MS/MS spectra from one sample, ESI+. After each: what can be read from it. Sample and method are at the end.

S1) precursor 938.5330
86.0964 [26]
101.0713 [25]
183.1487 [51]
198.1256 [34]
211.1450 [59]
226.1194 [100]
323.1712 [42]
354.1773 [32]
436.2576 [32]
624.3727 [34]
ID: Small ions: 101.0713 C4H9N2O+, 86.0964 C5H12N+. Often a marker: 86.0964 (leucine or isoleucine immonium); isomers are possible. tR 313 s.

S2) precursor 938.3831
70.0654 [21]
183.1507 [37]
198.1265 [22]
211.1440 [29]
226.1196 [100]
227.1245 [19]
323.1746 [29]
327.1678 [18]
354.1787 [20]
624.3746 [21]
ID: Small ions: 70.0654 C4H8N+. Often a marker: 70.0654 (proline immonium); isomers are possible. tR 314 s.

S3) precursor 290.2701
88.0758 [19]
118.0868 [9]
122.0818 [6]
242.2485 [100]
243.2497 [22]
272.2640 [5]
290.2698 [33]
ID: Ion C16H36NO3+, likely [M+H]+ of C16H35NO3; structure open. Likely class: Organonitrogen compounds. tR 320 s.
Peaks:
  290.2698 C16H36NO3+ precursor
  242.2485 C15H32NO+ (CH4O2 lost)
  122.0818 C4H12NO3+ (C12H24 lost)
  118.0868 C5H12NO2+ (C11H24O lost)
  88.0758 C4H10NO+
Possible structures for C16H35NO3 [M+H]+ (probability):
  46% N,N-bis(2-hydroxyethyl)dodecan-1-amine oxide, CCCCCCCCCCCC[N+]([O-])(CCO)CCO
  54% something else

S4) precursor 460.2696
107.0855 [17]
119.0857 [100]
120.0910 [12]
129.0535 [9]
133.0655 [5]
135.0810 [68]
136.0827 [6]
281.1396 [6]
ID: Small ions: 135.0810 C9H11O+, 119.0857 C9H11+, 107.0855 C8H11+. tR 347 s.

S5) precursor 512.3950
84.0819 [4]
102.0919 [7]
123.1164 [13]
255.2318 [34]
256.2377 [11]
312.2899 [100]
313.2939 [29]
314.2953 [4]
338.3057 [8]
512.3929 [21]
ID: Ion C29H54NO6+, likely [M+H]+ of C29H53NO6; structure open. tR 406 s.
Peaks:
  512.3929 C29H54NO6+ precursor
  338.3057 C21H40NO2+ (C8H14O4 lost)
  312.2899 C19H38NO2+
  255.2318 C16H31O2+
  123.1164 C9H15+
  102.0919 C5H12NO+
  84.0819 C5H10N+
Possible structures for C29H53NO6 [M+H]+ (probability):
  17% CCCCCCCCCCCCCC(=O)OCCN1C(C)(C)CC(OC(=O)CCC(=O)O)CC1(C)C (in silico)
  83% something else

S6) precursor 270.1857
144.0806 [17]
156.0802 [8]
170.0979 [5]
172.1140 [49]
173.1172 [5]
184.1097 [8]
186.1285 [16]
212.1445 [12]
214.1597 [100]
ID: Ion C18H24NO+, likely [M+H]+ of C18H23NO; structure open. tR 425 s.
Peaks:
  214.1597 C15H20N+ (C3H4O lost)
  212.1445 C15H18N+ (C3H6O lost)
  186.1285 C13H16N+ (C5H8O lost)
  170.0979 C12H12N+ (C6H12O lost)
  156.0802 C11H10N+ (C7H14O lost)
  144.0806 C10H10N+ (C8H14O lost)

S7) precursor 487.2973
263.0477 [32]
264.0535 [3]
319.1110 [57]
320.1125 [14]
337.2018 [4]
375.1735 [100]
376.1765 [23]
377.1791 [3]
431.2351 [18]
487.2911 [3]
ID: [M+H]+ of C29H43O4P; best candidate, uncertain: CC(C)(C)c1cc2c(c(C(C)(C)C)c1)OP(=O)(O)Oc1c(cc(C(C)(C)C)cc1C(C)(C)C)C2. Likely class: Organic phosphoric acids and derivatives. tR 459 s.
Peaks:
  431.2351 C25H36O4P+ (C4H8 lost)
  375.1735 C21H28O4P+ (C8H16 lost)
  319.1110 C17H20O4P+ (C12H24 lost)
  263.0477 C13H12O4P+
Possible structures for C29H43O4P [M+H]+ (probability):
  53% CC(C)(C)c1cc2c(c(C(C)(C)C)c1)OP(=O)(O)Oc1c(cc(C(C)(C)C)cc1C(C)(C)C)C2
  4% CC(C)(C)c1ccc2c(C(C)(C)C)c1Cc1c(C(C)(C)C)ccc(c1C(C)(C)C)OP(=O)(O)O2
  4% COP1(=O)Oc2c(cc(C(C)(C)C)cc2C(C)(C)C)-c2cc(C(C)(C)C)cc(C(C)(C)C)c2O1
  4% CC(C)(C)c1cc2c(c(C(C)(C)C)c1)Cc1c(cc(C(C)(C)C)cc1C(C)(C)C)OP(=O)(O)O2
  35% something else

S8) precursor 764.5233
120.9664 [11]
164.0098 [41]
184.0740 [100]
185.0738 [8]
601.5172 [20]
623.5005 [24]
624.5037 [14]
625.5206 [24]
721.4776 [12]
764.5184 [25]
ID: Composition C41H76NNaO8P+; not identified further. Likely class: Glycerophospholipids. tR 550 s.
Peaks:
  764.5184 C41H76NNaO8P+ precursor
  721.4776 C39H71NaO8P+ (C2H5N lost)
  623.5005 C39H68NaO4+ (C2H8NO4P lost)
  601.5172 C37H70NaO4+ (C4H6NO4P lost)

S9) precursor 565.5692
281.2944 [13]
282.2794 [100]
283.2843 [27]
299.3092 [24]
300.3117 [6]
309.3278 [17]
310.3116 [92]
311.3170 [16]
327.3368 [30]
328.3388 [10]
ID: [M+H]+ of C36H72N2O2; probably N-[2-(hexadecanoylamino)ethyl]octadecanamide, CCCCCCCCCCCCCCCCCC(=O)NCCNC(=O)CCCCCCCCCCCCCCC or a near isomer. Likely class: Fatty Acyls. tR 586 s.
Peaks:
  327.3368 C20H43N2O+
  310.3116 C20H40NO+
  309.3278 C20H41N2+
  282.2794 C18H36NO+
  281.2944 C18H37N2+
Possible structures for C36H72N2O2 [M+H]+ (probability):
  73% N-[2-(hexadecanoylamino)ethyl]octadecanamide, CCCCCCCCCCCCCCCCCC(=O)NCCNC(=O)CCCCCCCCCCCCCCC
  27% something else

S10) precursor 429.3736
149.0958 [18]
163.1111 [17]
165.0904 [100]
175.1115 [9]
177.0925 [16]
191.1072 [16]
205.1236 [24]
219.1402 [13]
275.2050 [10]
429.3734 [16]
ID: Composition C29H49O2+; not identified further. This scan alone may not settle the call. tR 609 s.

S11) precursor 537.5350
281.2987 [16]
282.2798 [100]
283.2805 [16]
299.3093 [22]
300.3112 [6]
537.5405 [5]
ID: Tentatively N-[2-(hexadecanoylamino)ethyl]hexadecanamide, CCCCCCCCCCCCCCCC(=O)NCCNC(=O)CCCCCCCCCCCCCCC or a related isomer (C34H68N2O2, [M+H]+). This scan alone may not settle the call. tR 687 s.
Peaks:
  537.5405 C34H69N2O2+ precursor
  282.2798 C18H36NO+
Possible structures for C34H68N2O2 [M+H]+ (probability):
  70% N-[2-(hexadecanoylamino)ethyl]hexadecanamide, CCCCCCCCCCCCCCCC(=O)NCCNC(=O)CCCCCCCCCCCCCCC
  30% something else

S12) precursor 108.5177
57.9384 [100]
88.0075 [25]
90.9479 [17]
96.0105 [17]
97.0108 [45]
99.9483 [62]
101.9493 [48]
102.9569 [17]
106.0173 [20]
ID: Likely inorganic or metal-containing ion. This scan alone may not settle the call. tR 734 s.

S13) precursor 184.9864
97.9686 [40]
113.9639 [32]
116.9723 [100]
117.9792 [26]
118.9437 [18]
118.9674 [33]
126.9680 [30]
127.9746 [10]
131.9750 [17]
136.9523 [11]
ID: Likely inorganic or metal-containing ion. tR 735 s.

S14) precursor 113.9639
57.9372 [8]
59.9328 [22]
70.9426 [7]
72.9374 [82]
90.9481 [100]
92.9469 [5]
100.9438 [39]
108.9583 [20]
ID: Likely inorganic or metal-containing ion. tR 737 s.

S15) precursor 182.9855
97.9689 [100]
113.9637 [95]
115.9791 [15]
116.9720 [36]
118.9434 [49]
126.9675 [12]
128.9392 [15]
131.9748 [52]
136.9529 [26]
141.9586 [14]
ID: Likely inorganic or metal-containing ion. tR 740 s.

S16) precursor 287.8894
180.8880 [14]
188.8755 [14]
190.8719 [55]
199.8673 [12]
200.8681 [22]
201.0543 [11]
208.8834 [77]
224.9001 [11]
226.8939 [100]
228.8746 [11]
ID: Likely inorganic or metal-containing ion. tR 741 s.

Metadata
Organism: Homo sapiens
Instrument: maXis
Study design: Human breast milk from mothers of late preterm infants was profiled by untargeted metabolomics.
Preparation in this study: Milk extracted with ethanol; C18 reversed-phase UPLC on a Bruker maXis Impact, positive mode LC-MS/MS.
Material: breast milk
Method: C18 RP-UPLC, positive mode, Bruker maXis Impact
Extract: ethanol
Clinical group: healthy
MassIVE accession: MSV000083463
